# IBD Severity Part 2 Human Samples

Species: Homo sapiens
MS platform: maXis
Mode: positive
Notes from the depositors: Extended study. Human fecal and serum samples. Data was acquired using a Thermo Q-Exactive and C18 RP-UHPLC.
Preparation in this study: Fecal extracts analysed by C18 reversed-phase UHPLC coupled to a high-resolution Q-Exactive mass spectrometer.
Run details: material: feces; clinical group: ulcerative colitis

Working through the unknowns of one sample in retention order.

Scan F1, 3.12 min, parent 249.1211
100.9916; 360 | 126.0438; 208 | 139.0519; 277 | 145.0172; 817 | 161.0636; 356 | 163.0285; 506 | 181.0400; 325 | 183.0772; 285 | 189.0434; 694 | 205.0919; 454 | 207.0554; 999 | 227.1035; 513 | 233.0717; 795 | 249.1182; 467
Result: Probably not a sample metabolite as such: calcium adduct ion, CaC10H24NOCl+. (p = 0.53)

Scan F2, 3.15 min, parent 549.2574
86.0972; 88 [C5H12N+] | 134.0601; 87 [C8H8NO+] | 136.0753; 143 [C8H10NO+] | 187.1448; 76 | 202.1084; 64 | 215.1406; 71 | 217.1503; 59 | 366.7199; 62 | 481.2621; 999 | 482.2686; 185 | 483.2484; 60 | 504.1459; 67 | 528.1951; 72 | 546.2769; 67
Result: Best ion formula, uncertain: C24H38N4NaO9+. This ion alone may not settle the call. (p = 0.78)

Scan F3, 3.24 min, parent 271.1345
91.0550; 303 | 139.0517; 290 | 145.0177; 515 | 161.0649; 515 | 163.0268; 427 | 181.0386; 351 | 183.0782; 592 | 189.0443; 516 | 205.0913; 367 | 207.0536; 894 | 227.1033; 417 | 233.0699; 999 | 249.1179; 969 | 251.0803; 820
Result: Probably not a sample metabolite as such: calcium adduct ion, CaC9H24N2O3Na+. (p = 0.55)

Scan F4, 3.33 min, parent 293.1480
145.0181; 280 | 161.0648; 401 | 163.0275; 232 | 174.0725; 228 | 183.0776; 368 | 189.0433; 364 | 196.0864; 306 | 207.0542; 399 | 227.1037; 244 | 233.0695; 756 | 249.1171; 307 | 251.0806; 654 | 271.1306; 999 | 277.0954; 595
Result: Probably not a sample metabolite as such: calcium adduct ion, CaC15H25O3+. (p = 0.55)

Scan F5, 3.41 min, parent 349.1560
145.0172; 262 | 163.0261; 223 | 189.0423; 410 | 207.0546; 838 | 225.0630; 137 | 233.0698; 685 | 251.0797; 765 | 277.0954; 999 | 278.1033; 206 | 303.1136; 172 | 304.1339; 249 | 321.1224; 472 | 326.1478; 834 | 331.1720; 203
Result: Likely metal adduct ion. (p = 0.73)

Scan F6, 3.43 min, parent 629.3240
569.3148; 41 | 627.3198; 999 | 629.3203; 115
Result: Best ion formula, uncertain: C26H54KO14+. This ion alone may not settle the call. Much of the strong signal is not assigned to this ion.

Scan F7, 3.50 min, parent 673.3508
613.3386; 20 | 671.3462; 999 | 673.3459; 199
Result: Best ion formula, uncertain: C28H58KO15+. This ion alone may not settle the call. Much of the strong signal is not assigned to this ion.

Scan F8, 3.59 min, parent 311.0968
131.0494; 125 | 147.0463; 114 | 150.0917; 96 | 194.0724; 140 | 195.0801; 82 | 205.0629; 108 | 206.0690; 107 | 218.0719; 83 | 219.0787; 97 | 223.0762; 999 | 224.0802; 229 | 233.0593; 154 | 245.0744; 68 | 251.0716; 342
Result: Probably not a sample metabolite as such: calcium adduct ion, CaC17H19O3+. (p = 0.62)

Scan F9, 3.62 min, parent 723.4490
87.0439; 106 [C4H7O2+] | 89.0598; 686 [C4H9O2+] | 90.0643; 45 | 117.0913; 30 | 131.0707; 58 [C6H11O3+] | 133.0862; 999 [C6H13O3+] | 134.0894; 82 | 135.0903; 21 | 175.0966; 105 [C8H15O4+] | 177.1124; 373 [C8H17O4+] | 178.1146; 29 | 219.1220; 25 | 221.1374; 51 [C10H21O5+] | 723.4420; 22 [precursor]
Result: Tentatively HO-PEG16-OH, OCCOCCOCCOCCOCCOCCOCCOCCOCCOCCOCCOCCOCCOCCOCCOCCO (C32H66O17, [M+H]+). A better scan would help confirm this. (p = 0.65).
Structure candidates for C32H66O17 [M+H]+, most likely first: HO-PEG16-OH, OCCOCCOCCOCCOCCOCCOCCOCCOCCOCCOCCOCCOCCOCCOCCOCCO 65%; other 35%

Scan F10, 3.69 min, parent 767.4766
87.0446; 55 [C4H7O2+] | 89.0597; 818 [C4H9O2+] | 131.0696; 120 [C6H11O3+] | 133.0862; 999 [C6H13O3+] | 134.0883; 111 | 175.0970; 103 [C8H15O4+] | 177.1126; 584 [C8H17O4+] | 178.1156; 41 | 219.1222; 45 [C10H19O5+] | 221.1368; 105 [C10H21O5+] | 265.1658; 61 [C12H25O6+] | 309.1901; 49 [C14H29O7+] | 459.2961; 33 | 764.3272; 37
Result: Tentatively HO-PEG17-OH, OCCOCCOCCOCCOCCOCCOCCOCCOCCOCCOCCOCCOCCOCCOCCOCCOCCO (C34H70O18, [M+H]+). Class: Organooxygen compounds. (p = 0.54).
Structure candidates for C34H70O18 [M+H]+, most likely first: HO-PEG17-OH, OCCOCCOCCOCCOCCOCCOCCOCCOCCOCCOCCOCCOCCOCCOCCOCCOCCO 54%; other 46%

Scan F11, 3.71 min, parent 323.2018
95.0863; 149 [C7H11+] | 106.0662; 73 [C7H8N+] | 108.0799; 999 [C7H10N+] | 109.0831; 80 | 120.0800; 87 [C8H10N+] | 121.0892; 63 | 124.0758; 238 [C7H10NO+ (C10H17NO3 lost)] | 138.0919; 155 [C8H12NO+ (C9H15NO3 lost)] | 150.0920; 82 [C9H12NO+ (C8H15NO3 lost)] | 156.1007; 126 [C8H14NO2+ (C9H13NO2 lost)] | 166.0873; 104 [C9H12NO2+ (C8H15NO2 lost)] | 168.1016; 181 [C9H14NO2+ (C8H13NO2 lost)] | 180.1018; 815 [C10H14NO2+ (C7H13NO2 lost)] | 245.1683; 69
Result: Best ion formula, uncertain: C17H27N2O4+. (p = 0.64)

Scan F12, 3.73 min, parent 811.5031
87.0441; 92 [C4H7O2+] | 89.0598; 590 [C4H9O2+] | 113.0585; 53 [C6H9O2+] | 117.0925; 59 | 131.0690; 47 [C6H11O3+] | 133.0856; 999 [C6H13O3+] | 134.0893; 75 | 143.0674; 38 | 163.0409; 53 | 175.0977; 93 | 177.1117; 390 [C8H17O4+] | 180.1008; 43 | 221.1372; 114 [C10H21O5+] | 265.1703; 47
Result: C36H75O19+; most likely C36H74O19 as [M+H]+. No structure assigned. Class: Organooxygen compounds. (p = 0.71).
Structure candidates for C36H74O19 [M+H]+, most likely first: OCCOCCOCCOCCOCCOCCOCCOCCOCCOCCOCCOCCOCCOCCOCCOCCOCCOCCO 44%; other 56%

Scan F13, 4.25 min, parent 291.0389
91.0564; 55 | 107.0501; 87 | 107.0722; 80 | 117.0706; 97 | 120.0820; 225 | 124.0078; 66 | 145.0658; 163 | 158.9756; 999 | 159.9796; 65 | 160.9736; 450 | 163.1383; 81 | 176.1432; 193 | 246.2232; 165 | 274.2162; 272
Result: Probably not a sample metabolite as such: calcium adduct ion, CaC7H13N3O7+. (p = 0.51)

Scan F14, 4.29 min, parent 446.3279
128.0716; 223 [C6H10NO2+] | 136.0625; 209 | 142.0857; 266 [C7H12NO2+] | 147.1169; 54 [C11H15+] | 160.0967; 626 [C7H14NO3+] | 161.1006; 93 | 213.1619; 56 [C16H21+] | 260.1874; 51 | 273.2241; 46 | 365.2827; 72 [C26H37O+ (CH7NO3 lost)] | 428.3159; 425 [C27H42NO3+ (H2O lost)] | 429.3172; 207 | 430.3313; 999 | 431.3349; 212
Result: Best ion formula, uncertain: C27H44NO4+. (p = 0.88).
Structure candidates for C27H43NO4 [M+H]+, most likely first: Imperialine beta-N-oxide, CC1CCC2C(C)(O)C3CCC4C(CC5C4CC(=O)C4CC(O)CCC45C)C3C[N+]2([O-])C1 15%; other 85%

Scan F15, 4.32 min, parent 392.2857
71.0865; 31 | 83.0485; 39 | 84.0811; 67 [C5H10N+] | 101.0584; 159 [C5H9O2+] | 128.1094; 55 | 130.1236; 31 | 163.1370; 67 | 246.2196; 76 [C17H28N+ (C6H10O4 lost)] | 271.1199; 42 | 274.2161; 482 [C18H28NO+ (C5H10O3 lost)] | 275.2206; 126 | 292.2284; 999 [C18H30NO2+ (C5H8O2 lost)] | 293.2326; 360 | 392.2800; 723 [precursor]
Result: Best ion formula, uncertain: C23H38NO4+. (p = 0.63)

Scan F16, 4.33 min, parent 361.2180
83.0857; 181 [C6H11+] | 126.0910; 83 [C7H12NO+] | 133.0907; 73 | 134.0964; 850 [C9H12N+] | 135.0993; 92 | 148.1125; 66 [C10H14N+] | 158.0978; 124 | 164.1066; 61 [C10H14NO+ (C10H15NO3 lost)] | 176.1075; 845 [C11H14NO+ (C9H15NO3 lost)] | 177.1095; 133 | 194.1184; 243 [C11H16NO2+ (C9H13NO2 lost)] | 218.1175; 177 [C13H16NO2+ (C7H13NO2 lost)] | 236.1284; 999 [C13H18NO3+ (C7H11NO lost)] | 237.1309; 117
Result: C20H29N2O4+; most likely C20H28N2O4 as [M+H]+. No structure assigned. A better scan would help confirm this. (p = 0.74)

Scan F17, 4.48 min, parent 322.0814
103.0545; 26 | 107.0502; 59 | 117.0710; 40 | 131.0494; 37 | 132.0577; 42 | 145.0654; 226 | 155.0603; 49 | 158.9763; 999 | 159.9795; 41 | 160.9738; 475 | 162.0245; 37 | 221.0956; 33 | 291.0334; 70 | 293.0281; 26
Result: Likely metal adduct ion. (p = 0.50)

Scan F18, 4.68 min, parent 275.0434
89.0389; 20 | 91.0547; 22 | 98.9991; 18 | 122.9997; 146 [C7H4Cl+ (C9H9Cl lost)] | 124.0067; 46 | 124.9968; 38 | 128.0621; 79 | 129.0695; 114 [C10H9+ (C6H4Cl2 lost)] | 132.9605; 20 | 158.9763; 999 [C7H5Cl2+ (C9H8 lost)] | 159.9795; 68 | 160.9734; 519 | 162.0232; 22 | 205.1025; 21
Result: Best ion formula, uncertain: C16H13Cl2+. (p = 0.65)

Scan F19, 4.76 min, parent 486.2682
126.0916; 117 [C7H12NO+] | 180.1043; 92 | 182.0812; 141 [C9H12NO3+] | 273.1194; 89 | 301.1570; 84 | 329.1501; 244 | 345.1459; 512 | 346.1515; 389 | 347.1521; 134 | 359.1677; 104 | 360.1579; 90 [C23H22NO3+ (C3H14N2O3 lost)] | 361.1751; 999 | 362.1818; 189 | 426.2457; 159
Result: C26H36N3O6+; most likely C26H35N3O6 as [M+H]+. No structure assigned. (p = 0.73)

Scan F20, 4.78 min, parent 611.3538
108.0803; 34 | 150.0913; 373 [C9H12NO+] | 166.0855; 48 [C9H12NO2+] | 168.1016; 999 [C9H14NO2+] | 169.1060; 119 | 180.0974; 39 | 233.1647; 66 [C14H21N2O+] | 275.1757; 450 | 276.1809; 97 | 293.1861; 875 | 294.1896; 160 | 295.1941; 36 | 306.0793; 30 | 609.4145; 28
Result: Best ion formula, uncertain: C33H47N4O7+. Class: Tetrapyrroles and derivatives. (p = 0.85)

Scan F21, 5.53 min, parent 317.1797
91.0552; 148 [C7H7+] | 103.0537; 82 [C8H7+] | 105.0706; 256 [C8H9+] | 119.0844; 83 [C9H11+ (C10H14O4 lost)] | 133.0650; 846 [C9H9O+ (C10H16O3 lost)] | 134.0721; 305 | 149.0595; 204 [C9H9O2+ (C10H16O2 lost)] | 151.0734; 95 [C9H11O2+ (C10H14O2 lost)] | 161.0603; 150 [C10H9O2+ (C9H16O2 lost)] | 162.0681; 216 | 179.0703; 999 [C10H11O3+ (C9H14O lost)] | 180.0758; 110 | 219.1037; 124 | 317.1781; 162
Result: C19H25O4+; most likely C19H24O4 as [M+H]+. No structure assigned. (p = 0.71)

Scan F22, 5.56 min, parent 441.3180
135.1170; 220 [C10H15+] | 145.0984; 163 | 159.1159; 335 [C12H15+] | 175.1472; 265 [C13H19+] | 243.0874; 163 | 309.2311; 155 | 368.2503; 153 [C19H34N3O4+ (C2H7N3 lost)] | 379.3182; 276 [C20H39N6O+ (CH2O3 lost)] | 396.3067; 268 | 405.2829; 225 | 413.1206; 236 | 423.3057; 999 [C21H39N6O3+ (H2O lost)] | 424.3020; 689 | 425.3083; 265
Result: Likely Leupeptin Pr-LL, CCC(=O)NC(CC(C)C)C(=O)NC(CC(C)C)C(=O)NC(C=O)CCCNC(=N)N or a close isomer (C21H40N6O4, [M+H]+). (p = 0.73).
Structure candidates for C21H40N6O4 [M+H]+, most likely first: Leupeptin Pr-LL, CCC(=O)NC(CC(C)C)C(=O)NC(CC(C)C)C(=O)NC(C=O)CCCNC(=N)N 73%; other 27%

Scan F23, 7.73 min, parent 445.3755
95.0810; 46 | 97.1031; 56 | 99.0805; 47 [C6H11O+] | 150.1002; 48 | 159.1166; 51 [C12H15+] | 165.0918; 999 [C10H13O2+] | 166.0983; 98 | 189.1641; 53 [C14H21+] | 203.1089; 138 | 427.3667; 47 | 443.3400; 149
Result: C29H49O3+; most likely C29H48O3 as [M+H]+. No structure assigned. Class: Prenol lipids. (p = 0.82).
Structure candidates for C29H48O3 [M+H]+, most likely first: Cc1c(C)c2c(c(C)c1O)CCC(C)(CCCC(C)CCCC(C)CCCC(C)C=O)O2 (in silico) 8%; Cc1c(C)c2c(c(C)c1O)CC(=O)C(C)(CCCC(C)CCCC(C)CCCC(C)C)O2 4%; Cc1c(C)c2c(c(C)c1O)CCC(C)(CCCC(C)CCCC(C)CCCC1(C)CO1)O2 (in silico) 4%; other 84%

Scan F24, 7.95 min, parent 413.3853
95.0867; 72 [C7H11+] | 109.1014; 51 [C8H13+] | 119.0844; 61 [C9H11+] | 121.1045; 63 | 133.1017; 77 [C10H13+] | 147.1170; 69 [C11H15+] | 149.0962; 999 [C10H13O+] | 161.1376; 53 | 174.1039; 46 | 175.1094; 47 [C12H15O+] | 189.1283; 657 [C13H17O+] | 190.1293; 114 | 203.1424; 51 [C14H19O+] | 413.3834; 53
Result: Likely alpha-Tocopherol, Cc1c(C)c2c(c(C)c1O)CCC(C)(CCCC(C)CCCC(C)CCCC(C)C)O2 or a close isomer (C29H50O2, [M+H-H2O]+). (p = 0.85).
Structure candidates for C29H50O2 [M+H-H2O]+, most likely first: alpha-Tocopherol, Cc1c(C)c2c(c(C)c1O)CCC(C)(CCCC(C)CCCC(C)CCCC(C)C)O2 85%; other 15%
